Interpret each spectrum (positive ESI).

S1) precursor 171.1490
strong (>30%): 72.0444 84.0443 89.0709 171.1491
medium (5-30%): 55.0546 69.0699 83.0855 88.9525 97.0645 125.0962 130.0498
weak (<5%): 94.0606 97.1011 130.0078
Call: Ion C9H19N2O+, likely [M+H]+ of C9H18N2O; structure open. (p = 0.87). Eluted at 5.9 min.
Candidates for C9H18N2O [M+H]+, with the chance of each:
0.46 3-Cyclohexyl-1,1-dimethylurea, CN(C)C(=O)NC1CCCCC1
0.54 none of these
Assigned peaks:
55.0546 C4H7+ (loss of C5H12N2O)
69.0699 C5H9+ (loss of C4H10N2O)
72.0444 C3H6NO+ (loss of C6H13N)
83.0855 C6H11+ (loss of C3H8N2O)
84.0443 C4H6NO+ (loss of C5H13N)
89.0709 C3H9N2O+ (loss of C6H10)
97.0645 C6H9O+ (loss of C3H10N2)
97.1011 C7H13+ (loss of C2H6N2O)
125.0962 C8H13O+ (loss of CH6N2)
171.1491 C9H19N2O+ (precursor)

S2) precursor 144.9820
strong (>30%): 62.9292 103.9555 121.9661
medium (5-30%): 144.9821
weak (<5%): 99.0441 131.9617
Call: Likely inorganic or metal-containing ion. (p = 0.80). Eluted at 5.7 min.

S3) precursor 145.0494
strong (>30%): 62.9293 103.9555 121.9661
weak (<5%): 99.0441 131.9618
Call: Tentative composition C6H9O4+. Much of the strong signal is not assigned to this ion. Eluted at 5.8 min.

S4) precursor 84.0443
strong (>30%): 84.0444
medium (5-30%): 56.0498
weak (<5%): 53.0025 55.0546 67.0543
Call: Ion C4H6NO+, likely [M+H]+ of C4H5NO; structure open. (p = 0.80). Eluted at 5.8 min.
Assigned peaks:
56.0498 C3H6N+ (loss of CO)
84.0444 C4H6NO+ (precursor)

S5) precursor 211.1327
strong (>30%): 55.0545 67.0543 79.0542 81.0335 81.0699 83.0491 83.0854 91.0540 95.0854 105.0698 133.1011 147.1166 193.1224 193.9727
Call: Losses from the precursor: H2O to 193.1224, CH2O2 + H2O to 147.1166. Small ions: 147.1166 C11H15+, 133.1011 C10H13+, 105.0698 C8H9+, 95.0854 C7H11+, 91.0540 C7H7+, 83.0854 C6H11+, 83.0491 C5H7O+, 81.0699 C6H9+, 81.0335 C5H5O+, 79.0542 C6H7+, 67.0543 C5H7+, 55.0545 C4H7+. Eluted at 5.8 min.

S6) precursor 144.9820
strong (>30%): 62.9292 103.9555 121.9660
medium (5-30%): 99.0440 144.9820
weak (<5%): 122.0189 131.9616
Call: Likely inorganic or metal-containing ion. (p = 0.80). Eluted at 5.9 min.

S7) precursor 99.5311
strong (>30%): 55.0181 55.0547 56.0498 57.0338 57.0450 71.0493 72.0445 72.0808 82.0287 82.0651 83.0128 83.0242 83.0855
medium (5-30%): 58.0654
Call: No annotation. Eluted at 5.8 min.

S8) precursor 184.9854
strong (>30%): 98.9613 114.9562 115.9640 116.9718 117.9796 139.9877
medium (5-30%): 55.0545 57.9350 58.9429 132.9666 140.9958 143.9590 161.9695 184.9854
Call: Likely inorganic or metal-containing ion. (p = 0.80). Eluted at 5.6 min.

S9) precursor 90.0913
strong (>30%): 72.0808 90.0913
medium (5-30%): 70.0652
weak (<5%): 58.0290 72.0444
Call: [M+H]+ of C4H11NO, probably Dimethylethanolamine, CN(C)CCO. Likely class: Organonitrogen compounds. (p = 0.77). Eluted at 5.3 min.
Candidates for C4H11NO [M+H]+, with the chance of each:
0.77 Dimethylethanolamine, CN(C)CCO
0.23 none of these
Assigned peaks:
72.0808 C4H10N+ (loss of H2O)
90.0913 C4H12NO+ (precursor)

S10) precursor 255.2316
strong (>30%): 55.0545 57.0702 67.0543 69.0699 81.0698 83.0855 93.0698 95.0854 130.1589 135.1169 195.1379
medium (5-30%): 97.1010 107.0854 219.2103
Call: Ion formula C16H31O2+; adduct and structure open. Likely class: Fatty Acyls. (p = 1.00). Eluted at 5.4 min.
Assigned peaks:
55.0545 C4H7+
57.0702 C4H9+ (loss of C12H22O2)
67.0543 C5H7+ (loss of C11H24O2)
69.0699 C5H9+ (loss of C11H22O2)
81.0698 C6H9+ (loss of C10H22O2)
83.0855 C6H11+ (loss of C10H20O2)
93.0698 C7H9+ (loss of C9H22O2)
95.0854 C7H11+ (loss of C9H20O2)
97.1010 C7H13+ (loss of C9H18O2)
107.0854 C8H11+ (loss of C8H20O2)
135.1169 C10H15+ (loss of C6H16O2)
219.2103 C16H27+ (loss of 2 H2O)

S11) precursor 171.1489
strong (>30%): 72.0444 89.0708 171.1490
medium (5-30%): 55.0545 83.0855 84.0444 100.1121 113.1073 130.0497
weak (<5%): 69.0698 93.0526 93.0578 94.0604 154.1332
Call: Tentatively 3-Cyclohexyl-1,1-dimethylurea, CN(C)C(=O)NC1CCCCC1 or a related isomer (C9H18N2O, [M+H]+). (p = 0.56). Eluted at 5.5 min.
Candidates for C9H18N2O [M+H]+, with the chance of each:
0.44 3-Cyclohexyl-1,1-dimethylurea, CN(C)C(=O)NC1CCCCC1
0.56 none of these
Assigned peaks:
55.0545 C4H7+ (loss of C5H12N2O)
72.0444 C3H6NO+ (loss of C6H13N)
83.0855 C6H11+ (loss of C3H8N2O)
84.0444 C4H6NO+ (loss of C5H13N)
89.0708 C3H9N2O+ (loss of C6H10)
100.1121 C6H14N+ (loss of C3H5NO)
113.1073 C6H13N2+ (loss of C3H6O)
171.1490 C9H19N2O+ (precursor)

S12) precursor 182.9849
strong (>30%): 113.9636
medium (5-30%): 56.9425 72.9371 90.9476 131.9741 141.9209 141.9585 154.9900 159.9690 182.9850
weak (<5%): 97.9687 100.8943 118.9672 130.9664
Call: Likely inorganic or metal-containing ion. (p = 0.80). Eluted at 5.9 min.

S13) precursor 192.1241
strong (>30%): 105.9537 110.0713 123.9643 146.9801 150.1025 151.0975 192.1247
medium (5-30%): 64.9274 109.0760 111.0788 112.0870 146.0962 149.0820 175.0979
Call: Tentative composition C9H14N5+. (p = 0.57). Eluted at 5.5 min.
Assigned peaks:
109.0760 C6H9N2+ (loss of C3H5N3)
110.0713 C5H8N3+ (loss of C4H6N2)
112.0870 C5H10N3+ (loss of C4H4N2)
149.0820 C7H9N4+ (loss of C2H5N)
150.1025 C8H12N3+ (loss of CH2N2)
151.0975 C7H11N4+ (loss of C2H3N)
175.0979 C9H11N4+ (loss of NH3)
192.1247 C9H14N5+ (precursor)

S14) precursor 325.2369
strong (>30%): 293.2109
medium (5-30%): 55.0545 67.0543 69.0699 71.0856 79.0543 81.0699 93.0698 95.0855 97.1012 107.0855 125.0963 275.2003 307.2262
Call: Tentatively the lipid FA 18:3;O2 methyl ester (C19H32O4, [M+H]+). (p = 0.63). Eluted at 5.8 min.
Assigned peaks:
55.0545 C4H7+
67.0543 C5H7+
69.0699 C5H9+
71.0856 C5H11+
79.0543 C6H7+
81.0699 C6H9+
93.0698 C7H9+
95.0855 C7H11+
97.1012 C7H13+
107.0855 C8H11+
125.0963 C8H13O+
275.2003 C18H27O2+ (loss of CH6O2)
293.2109 C18H29O3+ (loss of CH4O)
307.2262 C19H31O3+ (loss of H2O)

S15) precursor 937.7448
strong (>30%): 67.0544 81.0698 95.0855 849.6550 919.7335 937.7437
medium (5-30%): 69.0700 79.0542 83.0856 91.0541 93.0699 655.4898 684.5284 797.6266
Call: Tentative composition C57H102NaO8+. (p = 0.68). Eluted at 5.5 min.
Assigned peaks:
67.0544 C5H7+
69.0700 C5H9+
79.0542 C6H7+
81.0698 C6H9+
83.0856 C6H11+
91.0541 C7H7+
93.0699 C7H9+
95.0855 C7H11+
655.4898 C39H68NaO6+
684.5284 C41H73NaO6+•
849.6550 C52H90NaO7+ (loss of C5H12O)
919.7335 C57H100NaO7+ (loss of H2O)
937.7437 C57H102NaO8+ (precursor)

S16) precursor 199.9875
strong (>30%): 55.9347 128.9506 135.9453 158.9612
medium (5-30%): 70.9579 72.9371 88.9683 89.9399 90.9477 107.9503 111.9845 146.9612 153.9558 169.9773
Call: Likely inorganic or metal-containing ion. (p = 0.80). Eluted at 5.9 min.

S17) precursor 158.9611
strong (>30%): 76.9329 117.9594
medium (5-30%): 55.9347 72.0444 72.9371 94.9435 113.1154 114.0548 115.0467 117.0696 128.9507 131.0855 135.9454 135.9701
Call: Likely inorganic or metal-containing ion. (p = 0.80). Eluted at 5.9 min.

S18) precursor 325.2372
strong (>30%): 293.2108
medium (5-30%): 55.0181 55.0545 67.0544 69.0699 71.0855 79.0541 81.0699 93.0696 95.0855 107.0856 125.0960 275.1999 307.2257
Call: Tentatively the lipid FA 18:3;O2 methyl ester (C19H32O4, [M+H]+). (p = 0.63). Eluted at 5.5 min.
Assigned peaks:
55.0181 C3H3O+
55.0545 C4H7+
67.0544 C5H7+
69.0699 C5H9+
71.0855 C5H11+
79.0541 C6H7+
81.0699 C6H9+
93.0696 C7H9+
95.0855 C7H11+
107.0856 C8H11+
125.0960 C8H13O+
275.1999 C18H27O2+ (loss of CH6O2)
293.2108 C18H29O3+ (loss of CH4O)
307.2257 C19H31O3+ (loss of H2O)

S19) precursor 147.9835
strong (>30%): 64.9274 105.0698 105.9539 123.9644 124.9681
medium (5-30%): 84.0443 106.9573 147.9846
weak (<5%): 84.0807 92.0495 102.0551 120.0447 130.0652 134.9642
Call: Likely inorganic or metal-containing ion. (p = 0.80). Eluted at 5.9 min.

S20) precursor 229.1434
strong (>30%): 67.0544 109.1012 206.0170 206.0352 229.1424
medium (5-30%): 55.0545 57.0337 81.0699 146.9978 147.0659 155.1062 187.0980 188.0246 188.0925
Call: Tentative composition C12H21O4+. (p = 0.77). Eluted at 5.4 min.
Candidates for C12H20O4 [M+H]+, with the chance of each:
0.20 [4-(acetyloxymethyl)cyclohexyl]methyl acetate, CC(=O)OCC1CCC(COC(C)=O)CC1
0.10 [(E)-6-acetyloxy-2,5-dimethylhex-4-enyl] acetate, CC(=O)OCC(C)=CCC(C)COC(C)=O
0.08 [2-(1-acetyloxyethyl)cyclohexyl] acetate, CC(=O)OC(C)C1CCCCC1OC(C)=O
0.62 none of these
Assigned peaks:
55.0545 C4H7+ (loss of C8H14O4)
57.0337 C3H5O+ (loss of C9H16O3)
67.0544 C5H7+ (loss of C7H14O4)
81.0699 C6H9+ (loss of C6H12O4)
109.1012 C8H13+ (loss of C4H8O4)
147.0659 C6H11O4+ (loss of C6H10)
155.1062 C9H15O2+ (loss of C3H6O2)
229.1424 C12H21O4+ (precursor)

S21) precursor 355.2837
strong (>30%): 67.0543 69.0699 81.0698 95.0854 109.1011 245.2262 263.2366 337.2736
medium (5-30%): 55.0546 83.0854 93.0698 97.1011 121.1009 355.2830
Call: Ion C21H39O4+, likely [M+H]+ of C21H38O4; structure open. (p = 0.96). Eluted at 5.9 min.
Assigned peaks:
55.0546 C4H7+
67.0543 C5H7+
69.0699 C5H9+
81.0698 C6H9+
83.0854 C6H11+
93.0698 C7H9+
95.0854 C7H11+
97.1011 C7H13+
109.1011 C8H13+
245.2262 C18H29+ (loss of C3H10O4)
263.2366 C18H31O+ (loss of C3H8O3)
337.2736 C21H37O3+ (loss of H2O)
355.2830 C21H39O4+ (precursor)

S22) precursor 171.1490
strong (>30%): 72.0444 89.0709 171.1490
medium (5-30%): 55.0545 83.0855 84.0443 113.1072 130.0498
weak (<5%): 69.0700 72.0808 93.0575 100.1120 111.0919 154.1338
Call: Tentatively 3-Cyclohexyl-1,1-dimethylurea, CN(C)C(=O)NC1CCCCC1 or a related isomer (C9H18N2O, [M+H]+). (p = 0.56). Eluted at 5.3 min.
Candidates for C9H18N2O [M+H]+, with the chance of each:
0.44 3-Cyclohexyl-1,1-dimethylurea, CN(C)C(=O)NC1CCCCC1
0.56 none of these
Assigned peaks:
55.0545 C4H7+ (loss of C5H12N2O)
69.0700 C5H9+ (loss of C4H10N2O)
72.0444 C3H6NO+ (loss of C6H13N)
83.0855 C6H11+ (loss of C3H8N2O)
84.0443 C4H6NO+ (loss of C5H13N)
89.0709 C3H9N2O+ (loss of C6H10)
100.1120 C6H14N+ (loss of C3H5NO)
113.1072 C6H13N2+ (loss of C3H6O)
171.1490 C9H19N2O+ (precursor)

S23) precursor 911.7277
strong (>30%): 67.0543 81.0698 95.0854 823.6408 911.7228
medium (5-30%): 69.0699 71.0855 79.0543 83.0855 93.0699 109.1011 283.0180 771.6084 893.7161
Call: Losses from the precursor: H2O to 893.7161. Small ions: 109.1011 C8H13+, 95.0854 C7H11+, 93.0699 C7H9+, 83.0855 C6H11+, 81.0698 C6H9+, 79.0543 C6H7+, 71.0855 C5H11+, 69.0699 C5H9+, 67.0543 C5H7+. Eluted at 5.5 min.

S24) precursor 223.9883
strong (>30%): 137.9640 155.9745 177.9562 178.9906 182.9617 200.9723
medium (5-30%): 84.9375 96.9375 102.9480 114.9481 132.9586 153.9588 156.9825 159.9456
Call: Likely inorganic or metal-containing ion. (p = 0.80). Eluted at 5.6 min.

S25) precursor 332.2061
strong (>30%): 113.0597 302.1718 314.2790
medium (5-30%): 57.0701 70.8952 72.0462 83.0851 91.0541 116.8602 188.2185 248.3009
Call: Small ions: 113.0597 C6H9O2+, 91.0541 C7H7+, 83.0851 C6H11+, 57.0701 C4H9+. Eluted at 5.5 min.

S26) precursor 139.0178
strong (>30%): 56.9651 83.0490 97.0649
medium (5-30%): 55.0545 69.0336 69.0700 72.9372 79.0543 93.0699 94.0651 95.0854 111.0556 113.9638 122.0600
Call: Likely inorganic or metal-containing ion. This scan alone may not settle the call. (p = 0.78). Eluted at 5.8 min.

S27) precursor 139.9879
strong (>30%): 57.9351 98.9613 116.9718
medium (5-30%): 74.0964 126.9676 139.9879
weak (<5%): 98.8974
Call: Likely inorganic or metal-containing ion. (p = 0.80). Eluted at 5.8 min.

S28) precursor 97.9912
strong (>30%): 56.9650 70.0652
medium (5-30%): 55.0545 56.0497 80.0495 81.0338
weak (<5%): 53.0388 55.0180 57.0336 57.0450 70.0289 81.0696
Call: Not annotated. Eluted at 5.9 min.

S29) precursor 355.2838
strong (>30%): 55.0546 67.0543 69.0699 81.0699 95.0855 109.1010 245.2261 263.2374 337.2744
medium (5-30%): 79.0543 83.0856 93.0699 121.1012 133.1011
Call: Ion C21H39O4+, likely [M+H]+ of C21H38O4; structure open. (p = 0.97). Eluted at 5.4 min.
Assigned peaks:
55.0546 C4H7+
67.0543 C5H7+
69.0699 C5H9+
79.0543 C6H7+
81.0699 C6H9+
83.0856 C6H11+
93.0699 C7H9+
95.0855 C7H11+
109.1010 C8H13+
133.1011 C10H13+
245.2261 C18H29+ (loss of C3H10O4)
263.2374 C18H31O+ (loss of C3H8O3)
337.2744 C21H37O3+ (loss of H2O)

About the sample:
Source: Mus musculus
MS platform: Q Exactive
Preparation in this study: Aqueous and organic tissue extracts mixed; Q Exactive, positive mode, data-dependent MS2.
Method: Q Exactive, positive mode, ddMS2
Material: oesophagus tissue
Extract: aqueous and organic extracts mixed
Data set: Mice GIMap Oesophagus Positive
Accession: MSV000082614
